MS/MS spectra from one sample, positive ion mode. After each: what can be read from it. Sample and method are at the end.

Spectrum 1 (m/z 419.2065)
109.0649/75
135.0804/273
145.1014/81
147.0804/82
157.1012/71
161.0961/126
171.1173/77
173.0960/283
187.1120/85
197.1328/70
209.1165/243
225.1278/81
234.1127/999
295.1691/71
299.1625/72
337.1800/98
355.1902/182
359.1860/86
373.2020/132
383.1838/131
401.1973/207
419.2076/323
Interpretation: Composition C23H31O7+; not identified further. A better scan would help confirm this. Estimated probability 0.98. Eluted at 7.4 min.
Assigned peaks: 419.2076 = C23H31O7+ precursor; 401.1973 = C23H29O6+; 373.2020 = C22H29O5+; 359.1860 = C21H27O5+; 355.1902 = C22H27O4+; 337.1800 = C22H25O3+; 295.1691 = C20H23O2+; 225.1278 = C16H17O+; 209.1165 = C12H17O3+; 197.1328 = C15H17+; 187.1120 = C13H15O+; 173.0960 = C12H13O+; 171.1173 = C13H15+; 161.0961 = C11H13O+; 157.1012 = C12H13+; 147.0804 = C10H11O+; 145.1014 = C11H13+; 135.0804 = C9H11O+; 109.0649 = C7H9O+

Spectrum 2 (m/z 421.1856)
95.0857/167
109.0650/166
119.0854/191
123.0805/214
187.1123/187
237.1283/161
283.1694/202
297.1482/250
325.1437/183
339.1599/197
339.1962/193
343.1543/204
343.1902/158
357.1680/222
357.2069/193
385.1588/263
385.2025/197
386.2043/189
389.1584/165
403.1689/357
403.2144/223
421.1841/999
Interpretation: Likely formula C22H28O8 ([M+H]+, ion C22H29O8+). Estimated probability 0.75. Eluted at 7.4 min.
Assigned peaks: 421.1841 = C22H29O8+ precursor; 343.1902 = C21H27O4+; 343.1543 = C20H23O5+; 339.1599 = C21H23O4+; 325.1437 = C20H21O4+; 297.1482 = C19H21O3+; 283.1694 = C19H23O2+; 237.1283 = C17H17O+; 187.1123 = C13H15O+; 123.0805 = C8H11O+; 119.0854 = C9H11+; 109.0650 = C7H9O+; 95.0857 = C7H11+

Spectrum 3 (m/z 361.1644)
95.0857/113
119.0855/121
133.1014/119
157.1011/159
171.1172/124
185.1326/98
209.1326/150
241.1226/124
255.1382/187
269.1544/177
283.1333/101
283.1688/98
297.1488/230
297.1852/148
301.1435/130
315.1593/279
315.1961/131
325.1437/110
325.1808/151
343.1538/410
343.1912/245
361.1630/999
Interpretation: Likely formula C20H24O6 ([M+H]+, ion C20H25O6+). Estimated probability 0.86. Eluted at 7.5 min.
Assigned peaks: 361.1630 = C20H25O6+ precursor; 343.1538 = C20H23O5+; 325.1437 = C20H21O4+; 315.1593 = C19H23O4+; 301.1435 = C18H21O4+; 297.1488 = C19H21O3+; 283.1688 = C19H23O2+; 283.1333 = C18H19O3+; 269.1544 = C18H21O2+; 255.1382 = C17H19O2+; 241.1226 = C16H17O2+; 209.1326 = C16H17+; 185.1326 = C14H17+; 171.1172 = C13H15+; 157.1011 = C12H13+; 133.1014 = C10H13+; 119.0855 = C9H11+; 95.0857 = C7H11+

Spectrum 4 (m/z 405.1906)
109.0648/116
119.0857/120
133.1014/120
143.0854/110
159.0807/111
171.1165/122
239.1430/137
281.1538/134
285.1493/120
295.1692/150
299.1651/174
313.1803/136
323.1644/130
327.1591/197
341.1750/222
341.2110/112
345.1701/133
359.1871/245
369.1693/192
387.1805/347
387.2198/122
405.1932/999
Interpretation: Likely formula C22H28O7 ([M+H]+, ion C22H29O7+). Estimated probability 0.86. Eluted at 7.5 min.
Assigned peaks: 405.1932 = C22H29O7+ precursor; 387.1805 = C22H27O6+; 369.1693 = C22H25O5+; 345.1701 = C20H25O5+; 341.1750 = C21H25O4+; 327.1591 = C20H23O4+; 323.1644 = C21H23O3+; 313.1803 = C20H25O3+; 299.1651 = C19H23O3+; 295.1692 = C20H23O2+; 285.1493 = C18H21O3+; 281.1538 = C19H21O2+; 239.1430 = C17H19O+; 171.1165 = C13H15+; 159.0807 = C11H11O+; 143.0854 = C11H11+; 133.1014 = C10H13+; 119.0857 = C9H11+; 109.0648 = C7H9O+

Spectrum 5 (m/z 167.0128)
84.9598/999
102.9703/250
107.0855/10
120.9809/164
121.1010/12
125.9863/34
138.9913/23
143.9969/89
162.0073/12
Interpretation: Likely inorganic or metal-containing ion. Estimated probability 0.80. Eluted at 7.5 min.

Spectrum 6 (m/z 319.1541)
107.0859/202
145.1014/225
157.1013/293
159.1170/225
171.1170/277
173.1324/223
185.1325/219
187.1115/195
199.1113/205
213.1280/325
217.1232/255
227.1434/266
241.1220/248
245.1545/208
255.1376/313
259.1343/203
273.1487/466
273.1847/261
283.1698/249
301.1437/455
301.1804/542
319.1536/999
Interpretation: Composition C18H23O5+; not identified further. Estimated probability 1.00. Eluted at 7.5 min.
Assigned peaks: 319.1536 = C18H23O5+ precursor; 301.1437 = C18H21O4+; 273.1487 = C17H21O3+; 255.1376 = C17H19O2+; 245.1545 = C16H21O2+; 241.1220 = C16H17O2+; 227.1434 = C16H19O+; 217.1232 = C14H17O2+; 213.1280 = C15H17O+; 199.1113 = C14H15O+; 187.1115 = C13H15O+; 185.1325 = C14H17+; 173.1324 = C13H17+; 171.1170 = C13H15+; 159.1170 = C12H15+; 157.1013 = C12H13+; 145.1014 = C11H13+; 107.0859 = C8H11+

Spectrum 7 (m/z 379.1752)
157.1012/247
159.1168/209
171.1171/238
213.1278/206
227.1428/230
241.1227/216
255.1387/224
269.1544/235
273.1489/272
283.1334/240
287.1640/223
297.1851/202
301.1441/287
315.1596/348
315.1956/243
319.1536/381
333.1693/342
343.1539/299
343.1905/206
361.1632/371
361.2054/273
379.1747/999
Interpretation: Likely formula C20H26O7 ([M+H]+, ion C20H27O7+). Estimated probability 0.84. Eluted at 7.6 min.
Assigned peaks: 379.1747 = C20H27O7+ precursor; 343.1539 = C20H23O5+; 333.1693 = C19H25O5+; 319.1536 = C18H23O5+; 315.1596 = C19H23O4+; 301.1441 = C18H21O4+; 287.1640 = C18H23O3+; 283.1334 = C18H19O3+; 273.1489 = C17H21O3+; 269.1544 = C18H21O2+; 255.1387 = C17H19O2+; 241.1227 = C16H17O2+; 227.1428 = C16H19O+; 213.1278 = C15H17O+; 171.1171 = C13H15+; 159.1168 = C12H15+; 157.1012 = C12H13+
Ranked candidates for C20H26O7 [M+H]+: Chaparrinone, CC1=CC(=O)C(O)C2(C)C1CC1OC(=O)CC3C(C)C(O)C4(O)OCC13C42: 7%; COC1=C(CO)C2CC(=O)OC3CC4CCC(O)C(=O)C4(C)C(C1=O)C32C: 4%; not listed: 89%

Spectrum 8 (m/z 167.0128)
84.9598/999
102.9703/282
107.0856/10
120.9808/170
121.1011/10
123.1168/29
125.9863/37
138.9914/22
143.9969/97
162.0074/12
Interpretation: Likely inorganic or metal-containing ion. Estimated probability 0.80. Eluted at 7.6 min.

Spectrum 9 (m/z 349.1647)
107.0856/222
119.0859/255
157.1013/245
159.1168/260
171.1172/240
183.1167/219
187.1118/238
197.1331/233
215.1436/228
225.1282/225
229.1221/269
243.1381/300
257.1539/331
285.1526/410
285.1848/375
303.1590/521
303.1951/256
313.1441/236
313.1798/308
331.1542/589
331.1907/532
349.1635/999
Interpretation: Likely formula C19H24O6 ([M+H]+, ion C19H25O6+). Estimated probability 0.87. Eluted at 7.7 min.
Assigned peaks: 349.1635 = C19H25O6+ precursor; 331.1542 = C19H23O5+; 313.1441 = C19H21O4+; 303.1590 = C18H23O4+; 257.1539 = C17H21O2+; 243.1381 = C16H19O2+; 229.1221 = C15H17O2+; 225.1282 = C16H17O+; 215.1436 = C15H19O+; 197.1331 = C15H17+; 187.1118 = C13H15O+; 183.1167 = C14H15+; 171.1172 = C13H15+; 159.1168 = C12H15+; 157.1013 = C12H13+; 119.0859 = C9H11+; 107.0856 = C8H11+

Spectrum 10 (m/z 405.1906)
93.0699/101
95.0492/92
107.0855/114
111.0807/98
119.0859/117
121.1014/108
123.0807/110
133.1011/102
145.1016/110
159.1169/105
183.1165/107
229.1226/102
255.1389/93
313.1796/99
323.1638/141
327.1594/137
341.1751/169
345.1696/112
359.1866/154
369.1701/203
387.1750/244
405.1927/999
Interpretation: Likely formula C22H28O7 ([M+H]+, ion C22H29O7+). Estimated probability 0.84. Eluted at 7.7 min.
Assigned peaks: 405.1927 = C22H29O7+ precursor; 369.1701 = C22H25O5+; 359.1866 = C21H27O5+; 345.1696 = C20H25O5+; 341.1751 = C21H25O4+; 327.1594 = C20H23O4+; 323.1638 = C21H23O3+; 313.1796 = C20H25O3+; 255.1389 = C17H19O2+; 229.1226 = C15H17O2+; 183.1165 = C14H15+; 159.1169 = C12H15+; 145.1016 = C11H13+; 133.1011 = C10H13+; 123.0807 = C8H11O+; 121.1014 = C9H13+; 119.0859 = C9H11+; 111.0807 = C7H11O+; 107.0855 = C8H11+; 95.0492 = C6H7O+; 93.0699 = C7H9+

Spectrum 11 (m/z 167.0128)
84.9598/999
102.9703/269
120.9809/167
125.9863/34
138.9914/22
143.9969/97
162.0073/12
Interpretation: Likely inorganic or metal-containing ion. Estimated probability 0.80. Eluted at 7.7 min.

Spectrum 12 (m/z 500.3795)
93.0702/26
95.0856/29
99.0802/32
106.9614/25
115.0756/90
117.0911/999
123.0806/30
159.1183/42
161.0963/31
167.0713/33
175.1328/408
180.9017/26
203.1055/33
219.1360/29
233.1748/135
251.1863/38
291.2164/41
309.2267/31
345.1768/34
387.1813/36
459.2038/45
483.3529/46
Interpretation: [M+NH4]+ of C24H50O9, probably PPG (8), CC(O)COC(C)COC(C)COC(C)COC(C)COC(C)COC(C)COC(C)CO. Class: Organooxygen compounds. Estimated probability 0.75. Eluted at 7.7 min.
Assigned peaks: 483.3529 = C24H51O9+; 233.1748 = C12H25O4+; 175.1328 = C9H19O3+; 117.0911 = C6H13O2+; 115.0756 = C6H11O2+
Ranked candidates for C24H50O9 [M+NH4]+: PPG (8), CC(O)COC(C)COC(C)COC(C)COC(C)COC(C)COC(C)COC(C)CO: 75%; OCCCOCCCOCCCOCCCOCCCOCCCOCCCOCCCO: 5%; CC(O)COC(C)COC(C)COC(C)COCC(C)OCC(C)OCC(C)OCC(C)O: 4%; not listed: 16%

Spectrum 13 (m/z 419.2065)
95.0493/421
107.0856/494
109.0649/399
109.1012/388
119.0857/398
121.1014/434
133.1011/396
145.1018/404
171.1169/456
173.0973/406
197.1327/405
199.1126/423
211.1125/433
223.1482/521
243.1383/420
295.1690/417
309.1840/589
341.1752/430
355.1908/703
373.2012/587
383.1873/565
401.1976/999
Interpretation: Composition C23H31O7+; not identified further. Estimated probability 1.00. Eluted at 7.8 min.
Assigned peaks: 373.2012 = C22H29O5+; 355.1908 = C22H27O4+; 341.1752 = C21H25O4+; 295.1690 = C20H23O2+; 243.1383 = C16H19O2+; 223.1482 = C17H19+; 211.1125 = C15H15O+; 199.1126 = C14H15O+; 197.1327 = C15H17+; 171.1169 = C13H15+; 145.1018 = C11H13+; 133.1011 = C10H13+; 121.1014 = C9H13+; 119.0857 = C9H11+; 109.1012 = C8H13+; 109.0649 = C7H9O+; 107.0856 = C8H11+; 95.0493 = C6H7O+

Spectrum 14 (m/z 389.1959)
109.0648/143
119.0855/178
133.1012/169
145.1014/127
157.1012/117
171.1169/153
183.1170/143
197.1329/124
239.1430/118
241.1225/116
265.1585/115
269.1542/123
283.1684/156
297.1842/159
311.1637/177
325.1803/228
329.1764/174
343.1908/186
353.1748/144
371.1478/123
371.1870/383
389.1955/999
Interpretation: Likely formula C22H28O6 ([M+H]+, ion C22H29O6+). Estimated probability 0.85. Eluted at 7.8 min.
Assigned peaks: 389.1955 = C22H29O6+ precursor; 353.1748 = C22H25O4+; 343.1908 = C21H27O4+; 325.1803 = C21H25O3+; 311.1637 = C20H23O3+; 297.1842 = C20H25O2+; 269.1542 = C18H21O2+; 265.1585 = C19H21O+; 241.1225 = C16H17O2+; 239.1430 = C17H19O+; 197.1329 = C15H17+; 183.1170 = C14H15+; 171.1169 = C13H15+; 157.1012 = C12H13+; 145.1014 = C11H13+; 133.1012 = C10H13+; 119.0855 = C9H11+; 109.0648 = C7H9O+
Ranked candidates for C22H28O6 [M+H]+: Quassin, COC1=CC(C)C2CC3OC(=O)CC4C(C)=C(OC)C(=O)C(C2(C)C1=O)C34C: 16%; COC1=CC(C)C2CC3OC(=O)C=C4C(C)C5OCOC5C(C43C)C2(C)C1=O: 6%; not listed: 78%

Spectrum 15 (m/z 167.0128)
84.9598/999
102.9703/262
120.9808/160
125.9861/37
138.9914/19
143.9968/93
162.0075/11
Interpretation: Likely inorganic or metal-containing ion. Estimated probability 0.80. Eluted at 7.8 min.

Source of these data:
Source given for the study: environmental samples
MS platform: Q Exactive
Preparation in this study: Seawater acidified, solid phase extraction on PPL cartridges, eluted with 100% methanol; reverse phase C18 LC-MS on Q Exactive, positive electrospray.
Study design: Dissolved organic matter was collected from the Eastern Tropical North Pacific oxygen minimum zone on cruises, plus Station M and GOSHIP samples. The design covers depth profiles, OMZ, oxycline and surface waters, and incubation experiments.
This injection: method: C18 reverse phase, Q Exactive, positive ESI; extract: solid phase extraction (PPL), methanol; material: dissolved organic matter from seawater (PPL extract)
Project: Lab ETNP 2017 and 2018
